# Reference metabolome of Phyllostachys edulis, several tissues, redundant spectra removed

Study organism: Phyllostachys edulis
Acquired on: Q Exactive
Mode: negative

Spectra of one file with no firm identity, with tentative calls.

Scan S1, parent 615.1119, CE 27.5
(59.014 0.13) "C2H3O2-";
(61.988 0.12);
(71.014 0.09) "C3H3O2-";
(78.959 0.05) "CClO2-";
(85.029 0.10) "C4H5O2-";
(87.009 0.04) "C3H3O3-";
(88.988 0.08) "C2HO4-";
(89.024 0.10) "C3H5O3-";
(93.035 0.10) "C6H5O-";
(96.960 1.00);
(101.024 0.06) "C4H5O3-";
(133.016 0.08);
(133.030 0.06) "C8H5O2-";
(135.045 0.17) "C8H7O2-";
(150.042 0.15);
(165.019 0.09) "C8H5O4-";
(173.046 0.15) "C7H9O5-";
(179.035 0.17) "C9H7O4-";
(191.056 0.15) "C7H11O6-";
(195.066 0.06) "C10H11O4-";
(298.048 0.06);
(311.056 0.04) "C17H11O6-";
(312.064 0.06);
(313.072 0.07) "C17H13O6-";
(339.050 0.07) "C12H16ClO9-";
(369.062 0.29) "C19H13O8-";
(381.061 0.05) "C14H18ClO10-";
(399.072 0.19) "C20H15O9-";
(419.066 0.04);
(429.085 0.05) "C21H17O10-";
(459.093 0.05);
(489.103 0.10);
(579.136 0.95) "C26H27O15- (HCl lost)";
(580.138 0.11)
Tentative composition C26H28ClO15-. Confidence 0.57.

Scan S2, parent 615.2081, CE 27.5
(96.960 0.11);
(119.050 1.00) "C8H7O-";
(163.040 0.81) "C9H7O3-";
(165.019 0.13) "C8H5O4-";
(180.043 0.07);
(195.066 0.15) "C10H11O4-";
(615.208 0.08) "C31H35O13- precursor"
Tentative composition C31H35O13-. Confidence 0.83.

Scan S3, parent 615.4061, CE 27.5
(57.035 0.36) "C3H5O-";
(59.014 0.07) "C2H3O2-";
(71.050 0.04) "C4H7O-";
(79.957 0.03);
(80.965 0.11);
(83.050 0.10) "C5H7O-";
(94.981 0.03);
(107.050 0.04) "C7H7O-";
(121.066 0.05) "C8H9O-";
(123.082 0.04) "C8H11O-";
(137.098 0.06) "C9H13O-";
(147.082 0.04) "C10H11O-";
(149.097 0.04) "C10H13O-";
(161.097 0.05) "C11H13O-";
(163.113 0.03) "C11H15O-";
(171.082 0.03) "C12H11O-";
(175.113 0.04) "C12H15O-";
(189.128 0.04) "C13H17O-";
(207.139 0.06) "C13H19O2-";
(215.145 0.04) "C15H19O-";
(225.008 0.03);
(245.155 0.03) "C16H21O2-";
(264.294 0.03);
(273.026 0.03);
(273.185 0.03);
(435.287 0.03);
(513.137 0.05);
(539.353 0.08) "C37H47O3- (C3H8O2 lost)";
(555.285 0.19);
(557.283 0.07);
(557.366 0.16) "C37H49O4- (C3H6O lost)";
(561.369 0.03);
(579.383 0.09);
(597.398 0.24);
(598.397 0.06);
(615.406 1.00) "C40H55O5- precursor"
Tentative composition C40H55O5-. Confidence 0.90.

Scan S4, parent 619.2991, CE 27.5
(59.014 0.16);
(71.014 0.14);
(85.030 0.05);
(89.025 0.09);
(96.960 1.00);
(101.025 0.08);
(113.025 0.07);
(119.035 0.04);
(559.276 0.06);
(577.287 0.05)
Low-mass fragments fit 113.025 C5H5O3-, 101.025 C4H5O3-, 89.025 C3H5O3-, 71.014 C3H3O2-, 59.014 C2H3O2-.

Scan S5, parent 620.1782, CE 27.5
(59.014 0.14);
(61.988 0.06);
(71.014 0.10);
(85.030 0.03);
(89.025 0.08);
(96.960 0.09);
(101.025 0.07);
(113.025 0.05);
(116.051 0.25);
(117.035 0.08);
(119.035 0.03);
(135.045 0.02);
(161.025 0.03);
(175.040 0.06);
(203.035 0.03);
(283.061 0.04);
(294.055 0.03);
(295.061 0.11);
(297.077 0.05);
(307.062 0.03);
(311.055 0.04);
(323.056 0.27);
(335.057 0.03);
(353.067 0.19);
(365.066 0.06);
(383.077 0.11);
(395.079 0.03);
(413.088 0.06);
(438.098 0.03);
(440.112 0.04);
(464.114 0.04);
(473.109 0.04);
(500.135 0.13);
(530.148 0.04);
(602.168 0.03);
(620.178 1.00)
Losses from the precursor: H2O to 602.168. Tentative formulas, best first: C32H30NO12-, score 0.88. Assuming C32H30NO12-: peaks explained: 602.168 C32H28NO11-, 530.148 C29H24NO9-, 500.135 C28H22NO8-, 473.109 C23H21O11-, 438.098 C26H16NO6-, 413.088 C21H17O9-, 395.079 C21H15O8-, 383.077 C20H15O8-, 353.067 C19H13O7-, 335.057 C19H11O6-, 323.056 C18H11O6-, 307.062 C18H11O5-, 297.077 C17H13O5-, 295.061 C17H11O5-, 283.061 C16H11O5-, 203.035 C11H7O4-, 175.040 C10H7O3-, 161.025 C9H5O3-, 135.045 C8H7O2-, 119.035 C4H7O4-, 117.035 C8H5O-, 116.051 C8H6N-, 113.025 C5H5O3-, 101.025 C4H5O3-, 89.025 C3H5O3-, 85.030 C4H5O2-, 71.014 C3H3O2-, 59.014 C2H3O2-.

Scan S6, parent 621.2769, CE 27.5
(59.014 1.00) "C2H3O2-";
(71.014 0.39) "C3H3O2-";
(73.030 0.10) "C3H5O2-";
(85.030 0.11) "C4H5O2-";
(89.025 0.46) "C3H5O3-";
(96.960 0.07);
(101.025 0.22) "C4H5O3-";
(113.025 0.25) "C5H5O3-";
(119.035 0.15) "C4H7O4-";
(161.046 0.08) "C6H9O5-";
(179.057 0.09) "C6H11O6-";
(191.057 0.06) "C7H11O6-";
(387.091 0.11);
(517.266 0.42) "C25H41O11-";
(518.270 0.05);
(535.276 0.24) "C25H43O12- (C3H2O3 lost)";
(536.280 0.04);
(577.289 0.06) "C27H45O13- (CO2 lost)"
Likely formula C28H46O15 ([M-H]-, ion C28H45O15-). Confidence 0.75.

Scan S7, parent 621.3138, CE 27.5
(57.035 0.04) "C3H5O-";
(59.014 0.98) "C2H3O2-";
(61.988 0.16);
(71.014 0.34) "C3H3O2-";
(73.030 0.10) "C3H5O2-";
(83.014 0.05) "C4H3O2-";
(85.030 0.17) "C4H5O2-";
(87.009 0.07) "C3H3O3-";
(89.025 0.12) "C3H5O3-";
(93.035 0.05) "C6H5O-";
(95.014 0.04) "C5H3O2-";
(96.960 1.00);
(98.956 0.07);
(101.025 0.21) "C4H5O3-";
(113.025 0.12) "C5H5O3-";
(135.045 0.05) "C8H7O2-";
(143.035 0.04) "C6H7O4-";
(163.040 0.04) "C9H7O3-";
(190.027 0.04);
(191.057 0.07) "C7H11O6-";
(201.150 0.08) "C11H21O3-";
(345.192 0.45) "C17H29O7-";
(363.203 0.33) "C17H31O8-";
(387.204 0.10) "C19H31O8-";
(405.212 0.20);
(517.300 0.06)
Composition C29H49O14-; not identified further. Confidence 0.97.

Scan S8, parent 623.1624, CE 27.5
(71.014 0.03) "C3H3O2-";
(96.960 0.02);
(108.022 0.11) "C6H4O2-•";
(109.030 0.06) "C6H5O2-";
(111.009 0.02) "C5H3O3-";
(117.035 0.03) "C8H5O-";
(119.050 0.03) "C8H7O-";
(133.030 0.02) "C8H5O2-";
(135.045 0.02) "C8H7O2-";
(145.030 0.15) "C9H5O2-";
(152.012 0.13) "C7H4O4-•";
(153.020 0.05) "C7H5O4-";
(163.040 0.03) "C9H7O3-";
(177.019 0.02) "C9H5O4-";
(191.056 0.04) "C7H11O6-";
(283.062 0.02) "C16H11O5-";
(297.041 0.02) "C16H9O6-";
(298.048 0.04);
(311.056 0.13) "C17H11O6-";
(312.064 0.35) "C17H12O6-•";
(313.069 0.03);
(315.074 0.04);
(323.055 0.02);
(339.052 0.02) "C18H11O7-";
(341.066 0.05);
(344.054 0.03);
(355.082 0.03) "C19H15O7-";
(383.077 0.28) "C20H15O8-";
(384.080 0.02);
(395.077 0.03) "C21H15O8-";
(413.088 0.15) "C21H17O9-";
(425.088 0.02) "C22H17O9-";
(461.110 0.11) "C22H21O11-";
(503.120 0.18) "C24H23O12-";
(533.132 0.03) "C25H25O13- (C3H6O3 lost)";
(623.162 1.00) "C28H31O16- precursor"
Tentatively COc1cc(-c2cc(=O)c3c(O)c(C4OC(CO)C(O)C(O)C4O)c(O)c(C4OC(CO)C(O)C(O)C4O)c3o2)ccc1O or a related isomer (C28H32O16, [M-H]-). Confidence 0.51.
Possible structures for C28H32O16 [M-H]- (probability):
- 3,8-Di-C-glucopyranosyldiosmetin, COc1ccc(-c2oc3c(C4OC(CO)C(O)C(O)C4O)c(O)cc(O)c3c(=O)c2C2OC(CO)C(O)C(O)C2O)cc1O, p=0.09
- COc1cc(-c2cc(=O)c3c(O)c(C4OC(CO)C(O)C(O)C4O)c(O)c(C4OC(CO)C(O)C(O)C4O)c3o2)ccc1O, p=0.04
- COc1ccc(-c2cc(=O)c3c(O)c(C4OC(CO)C(O)C(O)C4O)c(O)c(C4OC(CO)C(O)C(O)C4O)c3o2)cc1O, p=0.03
- other, p=0.84

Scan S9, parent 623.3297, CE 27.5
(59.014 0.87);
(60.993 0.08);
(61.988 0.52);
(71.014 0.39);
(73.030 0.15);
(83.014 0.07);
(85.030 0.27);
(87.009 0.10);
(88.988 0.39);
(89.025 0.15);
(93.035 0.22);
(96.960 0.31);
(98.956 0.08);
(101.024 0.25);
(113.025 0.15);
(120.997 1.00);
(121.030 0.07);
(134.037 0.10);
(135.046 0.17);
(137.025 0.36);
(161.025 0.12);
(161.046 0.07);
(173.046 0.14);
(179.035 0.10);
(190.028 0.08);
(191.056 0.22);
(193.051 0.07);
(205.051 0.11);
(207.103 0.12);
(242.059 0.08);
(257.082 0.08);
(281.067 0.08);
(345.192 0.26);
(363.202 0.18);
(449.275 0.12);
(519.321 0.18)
Low-mass fragments fit 173.046 C7H9O5-, 161.046 C6H9O5-, 113.025 C5H5O3-, 101.024 C4H5O3-, 93.035 C6H5O-, 89.025 C3H5O3-, 87.009 C3H3O3-, 85.030 C4H5O2-, 83.014 C4H3O2-, 73.030 C3H5O2-, 71.014 C3H3O2-, 59.014 C2H3O2-. Often a marker: 93.035 (phenolate); isomers are possible.

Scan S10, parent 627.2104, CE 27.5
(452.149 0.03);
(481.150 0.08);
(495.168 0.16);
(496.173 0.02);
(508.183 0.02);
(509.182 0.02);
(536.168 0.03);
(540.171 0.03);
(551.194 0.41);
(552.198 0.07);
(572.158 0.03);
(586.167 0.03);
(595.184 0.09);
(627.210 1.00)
Losses from the precursor: CH4O to 595.184, C5H8O4 to 495.168.

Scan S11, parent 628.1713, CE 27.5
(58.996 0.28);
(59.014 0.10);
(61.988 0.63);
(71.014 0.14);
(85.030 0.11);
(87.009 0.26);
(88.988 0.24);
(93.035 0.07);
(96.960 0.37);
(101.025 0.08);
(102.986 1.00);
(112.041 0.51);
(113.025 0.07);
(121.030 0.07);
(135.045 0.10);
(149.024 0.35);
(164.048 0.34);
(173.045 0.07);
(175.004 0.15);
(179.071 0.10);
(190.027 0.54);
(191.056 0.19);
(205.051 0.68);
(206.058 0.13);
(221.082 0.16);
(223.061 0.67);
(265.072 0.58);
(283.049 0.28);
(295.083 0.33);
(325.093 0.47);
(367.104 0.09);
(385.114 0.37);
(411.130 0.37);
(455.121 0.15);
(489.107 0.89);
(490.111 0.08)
Low-mass fragments fit 113.025 C5H5O3-, 112.041 C5H6NO2-, 101.025 C4H5O3-, 93.035 C6H5O-, 87.009 C3H3O3-, 85.030 C4H5O2-, 71.014 C3H3O2-, 59.014 C2H3O2-. Tentative formulas, best first: C27H34NO14S-, score 0.11.

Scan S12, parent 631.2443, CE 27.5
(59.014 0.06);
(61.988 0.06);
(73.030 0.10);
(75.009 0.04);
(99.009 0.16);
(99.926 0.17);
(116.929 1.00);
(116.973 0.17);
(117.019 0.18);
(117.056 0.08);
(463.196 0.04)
Low-mass fragments fit 117.056 C5H9O3-, 117.019 C4H5O4-, 99.009 C4H3O3-, 73.030 C3H5O2-, 59.014 C2H3O2-.

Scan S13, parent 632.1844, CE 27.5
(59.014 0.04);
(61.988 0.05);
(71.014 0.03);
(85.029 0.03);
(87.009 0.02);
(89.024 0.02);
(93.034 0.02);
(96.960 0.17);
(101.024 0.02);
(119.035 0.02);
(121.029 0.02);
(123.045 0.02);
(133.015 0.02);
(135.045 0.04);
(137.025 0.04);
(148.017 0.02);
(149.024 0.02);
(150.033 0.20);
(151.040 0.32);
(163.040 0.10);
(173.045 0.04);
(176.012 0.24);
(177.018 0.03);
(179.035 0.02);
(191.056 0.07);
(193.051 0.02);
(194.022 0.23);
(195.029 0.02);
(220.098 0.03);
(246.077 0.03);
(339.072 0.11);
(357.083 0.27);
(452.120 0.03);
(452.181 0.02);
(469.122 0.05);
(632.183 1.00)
Low-mass fragments fit 149.024 C8H5O3-, 123.045 C7H7O2-, 119.035 C4H7O4-, 101.024 C4H5O3-, 93.034 C6H5O-, 89.024 C3H5O3-, 87.009 C3H3O3-, 85.029 C4H5O2-, 71.014 C3H3O2-, 59.014 C2H3O2-.

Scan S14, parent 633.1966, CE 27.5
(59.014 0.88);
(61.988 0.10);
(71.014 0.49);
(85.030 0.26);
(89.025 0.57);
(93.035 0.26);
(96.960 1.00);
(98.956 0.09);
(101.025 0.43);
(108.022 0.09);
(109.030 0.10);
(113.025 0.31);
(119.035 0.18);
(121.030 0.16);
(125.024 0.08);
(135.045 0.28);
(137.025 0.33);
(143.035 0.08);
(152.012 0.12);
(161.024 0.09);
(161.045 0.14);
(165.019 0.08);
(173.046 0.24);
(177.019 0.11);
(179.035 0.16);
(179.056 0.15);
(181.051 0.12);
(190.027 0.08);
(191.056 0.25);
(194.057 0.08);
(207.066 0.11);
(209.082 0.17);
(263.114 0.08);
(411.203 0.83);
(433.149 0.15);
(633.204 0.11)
Low-mass fragments fit 143.035 C6H7O4-, 119.035 C4H7O4-, 113.025 C5H5O3-, 109.030 C6H5O2-, 101.025 C4H5O3-, 93.035 C6H5O-, 89.025 C3H5O3-, 85.030 C4H5O2-, 71.014 C3H3O2-, 59.014 C2H3O2-. Often a marker: 113.025 (hexuronic acid or hexose fragment), 93.035 (phenolate), 89.025 (lactate); isomers are possible.

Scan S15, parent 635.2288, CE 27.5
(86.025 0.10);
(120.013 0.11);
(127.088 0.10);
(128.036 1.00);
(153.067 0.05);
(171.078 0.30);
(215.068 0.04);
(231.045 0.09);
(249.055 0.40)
Low-mass fragments fit 171.078 C7H11N2O3-, 153.067 C7H9N2O2-, 128.036 C5H6NO3-, 127.088 C6H11N2O-, 86.025 C3H4NO2-.

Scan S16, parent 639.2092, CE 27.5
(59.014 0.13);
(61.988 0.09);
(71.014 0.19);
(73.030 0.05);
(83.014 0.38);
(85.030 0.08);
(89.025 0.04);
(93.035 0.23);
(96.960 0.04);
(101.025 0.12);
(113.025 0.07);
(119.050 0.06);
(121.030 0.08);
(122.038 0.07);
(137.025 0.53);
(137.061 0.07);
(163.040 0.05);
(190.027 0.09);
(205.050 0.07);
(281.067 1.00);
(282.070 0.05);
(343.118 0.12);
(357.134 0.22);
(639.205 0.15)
Low-mass fragments fit 113.025 C5H5O3-, 101.025 C4H5O3-, 93.035 C6H5O-, 85.030 C4H5O2-, 83.014 C4H3O2-, 73.030 C3H5O2-, 71.014 C3H3O2-, 59.014 C2H3O2-. Often a marker: 93.035 (phenolate); isomers are possible.
